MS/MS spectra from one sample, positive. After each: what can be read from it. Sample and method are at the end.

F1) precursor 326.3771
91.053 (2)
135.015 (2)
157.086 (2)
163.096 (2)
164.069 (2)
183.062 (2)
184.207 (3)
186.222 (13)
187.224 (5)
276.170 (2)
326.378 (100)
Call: Tentatively Didecyl-dimethylammonium, CCCCCCCCCC[N+](C)(C)CCCCCCCCCC or a related isomer (C22H48N, [M]+). Retention time: 682 s.

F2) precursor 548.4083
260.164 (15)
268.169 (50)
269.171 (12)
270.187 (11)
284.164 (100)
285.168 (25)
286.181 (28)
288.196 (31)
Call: Tentative composition C34H55NNaO3+. Another ion of the same compound would help confirm this. Estimated probability 0.61. Retention time: 653 s.

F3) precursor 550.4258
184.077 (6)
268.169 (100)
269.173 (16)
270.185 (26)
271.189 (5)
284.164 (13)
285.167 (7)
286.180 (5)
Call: Assigned ions: 286.180 C18H24NO2+, 284.164 C18H22NO2+, 270.185 C18H24NO+, 268.169 C18H22NO+. Tentative composition C36H56NO3+. Estimated probability 0.69. Retention time: 656 s.

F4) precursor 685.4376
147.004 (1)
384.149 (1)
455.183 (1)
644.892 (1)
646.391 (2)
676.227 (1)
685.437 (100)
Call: Tentative composition C42H63NaO4P+. Another ion of the same compound would help confirm this. Retention time: 721 s.

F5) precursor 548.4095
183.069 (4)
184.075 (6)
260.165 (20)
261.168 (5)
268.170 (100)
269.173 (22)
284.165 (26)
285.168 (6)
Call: Fragment formulas: 284.165 C18H22NO2+, 268.170 C18H22NO+. Tentative composition C36H54NO3+. Estimated probability 0.50. Retention time: 626 s.

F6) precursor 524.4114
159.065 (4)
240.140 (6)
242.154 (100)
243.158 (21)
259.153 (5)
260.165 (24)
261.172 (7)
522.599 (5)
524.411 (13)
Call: Tentative composition C34H54NO3+. This scan alone may not settle the call. Estimated probability 0.55. Retention time: 633 s.
Possible structures for C34H53NO3 [M+H]+ (probability): CCCCCCCCC=CCCCCCCCC(=O)OCCCCCCCc1cc(=O)c2ccccc2[nH]1 (in silico): 0.10; something else: 0.90

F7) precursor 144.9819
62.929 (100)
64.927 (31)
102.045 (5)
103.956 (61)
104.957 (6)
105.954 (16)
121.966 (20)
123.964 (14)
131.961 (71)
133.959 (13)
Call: Reads as inorganic or metal-containing ion. Estimated probability 0.80. Retention time: 651 s.

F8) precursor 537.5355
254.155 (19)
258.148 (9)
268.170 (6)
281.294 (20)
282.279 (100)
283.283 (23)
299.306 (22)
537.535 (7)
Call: Fragments: 299.306 C18H39N2O+, 282.279 C18H36NO+, 281.294 C18H37N2+. Tentatively N-[2-(hexadecanoylamino)ethyl]hexadecanamide, CCCCCCCCCCCCCCCC(=O)NCCNC(=O)CCCCCCCCCCCCCCC or a related isomer (C34H68N2O2, [M+H]+). Likely class: Fatty Acyls. Estimated probability 0.65. Retention time: 639 s.
Possible structures for C34H68N2O2 [M+H]+ (probability): N-[2-(hexadecanoylamino)ethyl]hexadecanamide, CCCCCCCCCCCCCCCC(=O)NCCNC(=O)CCCCCCCCCCCCCCC: 0.65; something else: 0.35

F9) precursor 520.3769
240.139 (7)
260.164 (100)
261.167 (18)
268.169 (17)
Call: Tentative composition C32H51NNaO3+. Another ion of the same compound would help confirm this. Estimated probability 0.62. Retention time: 620 s.

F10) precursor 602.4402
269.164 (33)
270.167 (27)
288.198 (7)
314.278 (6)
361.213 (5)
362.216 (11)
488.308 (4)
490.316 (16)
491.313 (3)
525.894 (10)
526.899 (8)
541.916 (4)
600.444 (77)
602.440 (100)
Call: Tentative composition C34H61NNaO6+. This scan alone may not settle the call. Retention time: 619 s.

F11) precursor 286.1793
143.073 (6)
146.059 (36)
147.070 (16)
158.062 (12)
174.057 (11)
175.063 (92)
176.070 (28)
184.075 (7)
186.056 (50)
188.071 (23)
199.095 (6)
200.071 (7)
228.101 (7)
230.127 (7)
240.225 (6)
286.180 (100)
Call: Ion C18H24NO2+, likely [M+H]+ of C18H23NO2; structure open. This scan alone may not settle the call. Estimated probability 0.86. Retention time: 638 s.
Possible structures for C18H23NO2 [M+H]+ (probability): 1-hydroxy-2-(non-1-en-1-yl)quinolin-4-one, CCCCCCCC=Cc1cc(=O)c2ccccc2n1O: 0.26; CCCCCCCC=Cc1[nH]c2ccccc2c(=O)c1O (in silico): 0.10; something else: 0.64

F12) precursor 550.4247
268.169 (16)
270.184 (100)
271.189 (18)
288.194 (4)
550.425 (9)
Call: Tentative composition C36H56NO3+. Estimated probability 0.53. Retention time: 620 s.
Possible structures for C36H55NO3 [M+H]+ (probability): CCCCCC=CCC=CCCCCCCCC(=O)OCCCCCCCCCc1cc(=O)c2ccccc2[nH]1 (in silico): 0.11; something else: 0.89

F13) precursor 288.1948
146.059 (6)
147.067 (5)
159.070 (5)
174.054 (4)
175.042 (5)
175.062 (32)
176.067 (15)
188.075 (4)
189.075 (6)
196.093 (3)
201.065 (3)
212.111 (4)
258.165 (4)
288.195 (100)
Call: Composition C18H26NO2+; not identified further. This scan alone may not settle the call. Retention time: 660 s.

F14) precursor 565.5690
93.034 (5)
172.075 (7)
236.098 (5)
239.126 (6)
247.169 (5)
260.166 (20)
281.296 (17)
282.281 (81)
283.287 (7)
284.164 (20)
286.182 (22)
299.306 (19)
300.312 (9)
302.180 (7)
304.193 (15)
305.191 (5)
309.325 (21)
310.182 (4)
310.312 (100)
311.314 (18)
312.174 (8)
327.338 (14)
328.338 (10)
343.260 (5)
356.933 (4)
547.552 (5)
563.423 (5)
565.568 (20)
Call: Composition C36H73N2O2+; not identified further. This scan alone may not settle the call. Retention time: 627 s.

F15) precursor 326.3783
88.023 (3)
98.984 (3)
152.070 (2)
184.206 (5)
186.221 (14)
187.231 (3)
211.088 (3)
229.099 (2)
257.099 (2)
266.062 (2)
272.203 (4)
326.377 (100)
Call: Fragment formulas: 186.221 C12H28N+, 184.206 C12H26N+. Tentatively Didecyl-dimethylammonium, CCCCCCCCCC[N+](C)(C)CCCCCCCCCC or a related isomer (C22H48N, [M]+). Retention time: 653 s.

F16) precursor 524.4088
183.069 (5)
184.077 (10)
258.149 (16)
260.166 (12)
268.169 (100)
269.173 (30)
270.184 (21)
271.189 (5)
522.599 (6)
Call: Main product ions: 270.184 C18H24NO+, 268.169 C18H22NO+, 260.166 C16H22NO2+, 258.149 C16H20NO2+. Tentative composition C34H54NO3+. Estimated probability 0.66. Retention time: 656 s.

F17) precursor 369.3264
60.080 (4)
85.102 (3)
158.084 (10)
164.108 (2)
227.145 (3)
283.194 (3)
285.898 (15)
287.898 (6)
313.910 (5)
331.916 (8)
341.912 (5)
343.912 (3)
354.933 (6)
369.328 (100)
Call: Low-mass fragments fit 85.102 C6H13+, 60.080 C3H10N+. Retention time: 664 s.

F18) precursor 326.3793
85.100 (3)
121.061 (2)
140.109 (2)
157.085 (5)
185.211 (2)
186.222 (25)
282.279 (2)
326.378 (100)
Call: Tentatively Didecyl-dimethylammonium, CCCCCCCCCC[N+](C)(C)CCCCCCCCCC or a related isomer (C22H48N, [M]+). Estimated probability 0.62. Retention time: 733 s.
Possible structures for C22H48N [M]+ (probability): Didecyl-dimethylammonium, CCCCCCCCCC[N+](C)(C)CCCCCCCCCC: 0.62; something else: 0.38

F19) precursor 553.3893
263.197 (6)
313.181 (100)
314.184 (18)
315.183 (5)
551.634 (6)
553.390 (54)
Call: Ion C30H58NaO5S+, likely [M+Na]+ of C30H58O5S; structure open. Estimated probability 0.70. Retention time: 642 s.
Possible structures for C30H58O5S [M+Na]+ (probability): Didodecyl 3,3'-sulphinylbispropionate, CCCCCCCCCCCCOC(=O)CC[S+]([O-])CCC(=O)OCCCCCCCCCCCC: 0.37; something else: 0.63

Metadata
Sample origin: Pseudomonas aeruginosa
MS platform: impact
Setting: static 24-well plate, 37 C
Porcine gastric mucin % w/v: 0.5
Time: 72 h
Medium: Winstanley artificial sputum medium
Strain: PAO1
Dataset: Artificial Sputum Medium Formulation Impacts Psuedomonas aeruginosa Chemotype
Keywords: artificial sputum medium, ASM, Biofilm
Accession: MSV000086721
